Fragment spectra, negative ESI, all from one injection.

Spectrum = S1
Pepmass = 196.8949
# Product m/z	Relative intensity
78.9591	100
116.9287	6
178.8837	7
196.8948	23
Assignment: Reads as inorganic or metal-containing ion. The spectrum may be mixed. RT = 727 s Energy setting: 40.

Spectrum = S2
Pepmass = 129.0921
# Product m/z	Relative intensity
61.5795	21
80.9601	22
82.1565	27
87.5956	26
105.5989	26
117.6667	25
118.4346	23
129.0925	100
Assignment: Ion formula C7H13O2-; adduct and structure open. A better scan would help confirm this. Much of the strong signal is not assigned to this ion. RT = 728 s Energy setting: 40.

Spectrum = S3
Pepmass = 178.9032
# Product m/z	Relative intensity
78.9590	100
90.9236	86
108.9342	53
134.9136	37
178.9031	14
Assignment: Reads as inorganic or metal-containing ion. RT = 728 s Energy setting: 40.

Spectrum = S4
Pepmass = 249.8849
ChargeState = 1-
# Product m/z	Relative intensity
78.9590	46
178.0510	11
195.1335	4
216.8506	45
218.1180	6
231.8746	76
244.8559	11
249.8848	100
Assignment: Reads as inorganic or metal-containing ion. RT = 728 s Energy setting: 40.

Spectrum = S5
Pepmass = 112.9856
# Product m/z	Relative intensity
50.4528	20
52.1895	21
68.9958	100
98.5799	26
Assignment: [M-H]- of C2HF3O2, probably Trifluoroacetic acid, O=C(O)C(F)(F)F. Likely class: Carboxylic acids and derivatives. A better scan would help confirm this. The spectrum may be mixed. RT = 729 s Energy setting: 40.
Structure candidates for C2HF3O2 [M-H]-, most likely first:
  Trifluoroacetic acid, O=C(O)C(F)(F)F, p=0.72
  other, p=0.28
Peak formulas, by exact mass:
  68.9958: CF3-

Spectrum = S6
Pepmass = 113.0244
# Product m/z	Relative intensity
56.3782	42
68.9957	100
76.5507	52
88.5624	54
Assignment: Ion formula C5H5O3-; adduct and structure open. A better scan would help confirm this. Much of the strong signal is not assigned to this ion. The spectrum may be mixed. RT = 729 s Energy setting: 40.

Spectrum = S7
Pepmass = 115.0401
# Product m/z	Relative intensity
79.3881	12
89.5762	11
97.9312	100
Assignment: Ion formula C5H7O3-; adduct and structure open. A better scan would help confirm this. The spectrum may be mixed. RT = 729 s Energy setting: 40.

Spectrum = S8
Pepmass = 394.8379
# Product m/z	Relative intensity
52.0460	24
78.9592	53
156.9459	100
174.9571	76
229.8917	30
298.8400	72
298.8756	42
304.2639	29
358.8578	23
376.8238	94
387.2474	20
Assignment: Reads as inorganic or metal-containing ion. RT = 730 s Energy setting: 40.

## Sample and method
Mass spectrometer: Thermo Q Exactive HF-X Orbitrap
Preparation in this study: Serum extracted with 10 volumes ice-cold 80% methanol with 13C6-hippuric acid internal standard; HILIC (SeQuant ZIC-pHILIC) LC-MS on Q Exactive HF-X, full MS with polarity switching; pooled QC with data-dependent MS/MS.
Run details: method: negative ion data-dependent MS/MS; run type: pooled QC; material: Blood (serum); chromatography: HILIC; SeQuant ZIC- pHILIC (150 x 2.1mm,5um)
Project: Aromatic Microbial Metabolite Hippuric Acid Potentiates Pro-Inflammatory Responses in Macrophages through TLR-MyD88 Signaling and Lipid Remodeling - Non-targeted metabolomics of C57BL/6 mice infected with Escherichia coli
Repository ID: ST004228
